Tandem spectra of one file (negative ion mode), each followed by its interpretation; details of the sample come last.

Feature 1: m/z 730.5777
87.098 (26), 91.972 (37), 91.978 (70), 113.011 (26), 255.206 (47), 255.233 (999, C16H31O2-), 281.249 (65, C18H33O2-), 479.359 (27), 492.348 (71, C25H51NO6P-), 600.160 (27), 730.570 (35, C41H81NO7P- (precursor))
Assignment: C41H81NO7P-; most likely C41H82NO7P as [M-H]-. No structure assigned. Class: Glycerophospholipids. Confidence 0.91. RT = 12.1 min Energy setting: 27.5.

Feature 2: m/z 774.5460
59.014 (54, C2H3O2-), 78.959 (39), 91.974 (66), 135.119 (28), 140.013 (77, C2H7NO4P-), 177.166 (27), 196.039 (80, C5H11NO5P-), 229.196 (130, C17H25-), 283.243 (658, C21H31-), 327.194 (40, C14H32O6P-), 327.233 (999), 446.304 (161, C23H45NO5P-), 464.315 (463, C23H47NO6P-), 774.547 (31, C45H77NO7P- (precursor))
Assignment: A weak lead: PE O-40:7, C45H78NO7P, [M-H]-. Confidence 0.57. RT = 11.9 min Energy setting: 27.5.

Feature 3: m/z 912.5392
71.041 (112), 91.973 (453), 112.987 (574, C4HO4-), 122.146 (144), 151.965 (133), 283.244 (300, C21H31-), 303.232 (170, C20H31O2-), 327.232 (999), 448.320 (165, C23H47NO5P-), 466.330 (214, C23H49NO6P-), 692.671 (156), 776.560 (549)
Assignment: Likely the lipid PC 42:11;O (C50H78NO9P, [M+HCOO]-). Confidence 0.86. RT = 12.3 min Energy setting: 27.5.

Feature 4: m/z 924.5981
91.973 (237), 112.987 (999, C4HO4-), 133.151 (65), 241.274 (78), 592.934 (66), 789.756 (67)
Assignment: A weak lead: PS 42:5, C48H84NO10P, [M+CH3COO]-. Confidence 0.59. RT = 12.2 min Energy setting: 27.5.

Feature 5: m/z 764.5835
58.986 (12), 91.976 (58), 104.125 (13), 255.206 (29), 255.211 (15), 255.233 (999, C16H31O2-), 448.323 (29), 466.330 (76, C23H49NO6P-), 540.329 (16), 704.559 (111, C39H79NO7P-), 718.277 (15)
Assignment: C41H83NO9P-; most likely C40H82NO7P as [M+HCOO]-. No structure assigned. Class: Glycerophospholipids. Confidence 0.97. RT = 12.1 min Energy setting: 27.5.

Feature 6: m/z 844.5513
91.974 (128), 91.979 (56), 168.044 (46), 229.195 (44), 279.233 (999), 283.241 (183), 293.249 (134), 297.280 (283, C19H37O2-), 303.232 (39), 327.233 (381), 448.319 (58), 466.328 (134), 776.556 (60), 784.596 (50)
Assignment: A weak lead: PE O-40:6, C45H80NO7P, [M-H+HCOONa]-. Another ion of the same compound would help confirm this. Confidence 0.67. RT = 12.3 min Energy setting: 27.5.

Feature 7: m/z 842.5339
65.896 (75), 91.976 (413), 168.044 (289), 283.244 (385, C21H31-), 327.234 (999), 464.317 (278), 619.198 (119), 713.366 (106), 782.628 (578)
Assignment: Likely the lipid PE O-40:7 (C45H78NO7P, [M-H+HCOONa]-). Another ion of the same compound would help confirm this. Confidence 0.77. RT = 11.9 min Energy setting: 27.5.

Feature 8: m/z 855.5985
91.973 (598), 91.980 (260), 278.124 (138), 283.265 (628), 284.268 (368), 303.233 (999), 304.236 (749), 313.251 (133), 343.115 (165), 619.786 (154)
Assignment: Ion formula probably C47H85NO10P-. The selected precursor is its M+1 isotope peak. RT = 12.2 min Energy setting: 27.5.

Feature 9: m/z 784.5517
67.996 (21), 91.978 (65), 101.900 (21), 134.838 (25), 185.057 (22), 279.202 (49), 279.233 (999, C18H31O2-), 338.011 (25), 403.266 (29), 490.293 (26), 509.473 (22), 517.520 (24), 522.323 (36), 784.548 (37, C43H79NO9P- (precursor))
Assignment: C43H79NO9P-; most likely C43H80NO9P as [M-H]-. No structure assigned. Class: Glycerophospholipids. Confidence 0.76. RT = 11.9 min Energy setting: 27.5.
Ranked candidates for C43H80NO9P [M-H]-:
CCCCCC=CCC=CCCCCCCCC(=O)OC(COC(C)=O)COP(=O)(O)OCCNC(=O)CCCCCCCCCCCCCCCCC (0.05)
CCCCCC=CCC=CCCCCCCCC(=O)OCC(COP(=O)(O)OCCNC(=O)CCCCCCCCC)OC(=O)CCCCCCCCC (0.03)
CCCCCC=CCC=CCCCCCCCC(=O)OCC(COP(=O)(O)OCCNC(=O)CCCCC)OC(=O)CCCCCCCCCCCCC (0.03)
not listed (0.89)

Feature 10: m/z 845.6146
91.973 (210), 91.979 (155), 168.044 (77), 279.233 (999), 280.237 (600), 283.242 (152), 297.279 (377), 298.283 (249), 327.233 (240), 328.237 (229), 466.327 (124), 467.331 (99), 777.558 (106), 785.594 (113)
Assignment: Ion formula probably C46H87NO10P-. The spectrum may be mixed. RT = 12.3 min Energy setting: 27.5.

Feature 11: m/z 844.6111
91.973 (93), 91.979 (53), 229.198 (31), 279.202 (47), 279.233 (999, C18H31O2-), 283.241 (161), 293.249 (70, C19H33O2-), 297.280 (313, C19H37O2-), 327.233 (417), 448.319 (53, C23H47NO5P-), 466.332 (108, C23H49NO6P-), 522.356 (41, C26H53NO7P-), 776.561 (36), 784.594 (51)
Assignment: C46H87NO10P-; most likely C45H86NO8P as [M+HCOO]-. No structure assigned. Class: Glycerophospholipids. A better scan would help confirm this. Confidence 0.87. The spectrum may be mixed. RT = 12.3 min Energy setting: 27.5.

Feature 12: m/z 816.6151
91.972 (68), 91.978 (122), 92.885 (40), 150.875 (42), 168.044 (57, C4H11NO4P-), 187.063 (38), 281.249 (999, C18H33O2-), 376.733 (44), 530.845 (45), 726.444 (50), 756.601 (135)
Assignment: C45H87NO9P-; most likely C44H86NO7P as [M+HCOO]-. No structure assigned. A better scan would help confirm this. Confidence 0.92. RT = 12.2 min Energy setting: 27.5.

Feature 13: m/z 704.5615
66.012 (59), 79.076 (60), 91.976 (285), 119.028 (68), 255.234 (999, C16H31O2-), 456.204 (72), 494.754 (88), 613.589 (80)
Assignment: A weak lead: PE O-34:0, C39H80NO7P, [M-H]-. Confidence 0.60. RT = 12.0 min Energy setting: 27.5.

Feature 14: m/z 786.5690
91.977 (150), 112.087 (30), 166.969 (35), 279.233 (999, C18H31O2-), 359.265 (33), 428.084 (39)
Assignment: A weak lead: PC O-34:3, C42H80NO7P, [M+HCOO]-. A better scan would help confirm this. Confidence 0.53. RT = 12.3 min Energy setting: 27.5.

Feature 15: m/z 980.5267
91.973 (321), 91.979 (179), 112.987 (999, C2H2NaO4-), 327.233 (309), 466.327 (159), 530.033 (150), 575.786 (128), 720.909 (120), 721.145 (124), 776.562 (162, C50H75NNaO4-)
Assignment: Ion formula probably C52H80NNaO13P-. Another ion of the same compound would help confirm this. Confidence 0.74. The spectrum may be mixed. RT = 12.3 min Energy setting: 27.5.

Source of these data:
Source: Mus musculus
Mass spectrometer: Thermo Q Exactive Orbitrap
Run details: treatment: dimethyl fumarate; medium: high-fat diet; material: blood plasma; sample source: Plasma
Study: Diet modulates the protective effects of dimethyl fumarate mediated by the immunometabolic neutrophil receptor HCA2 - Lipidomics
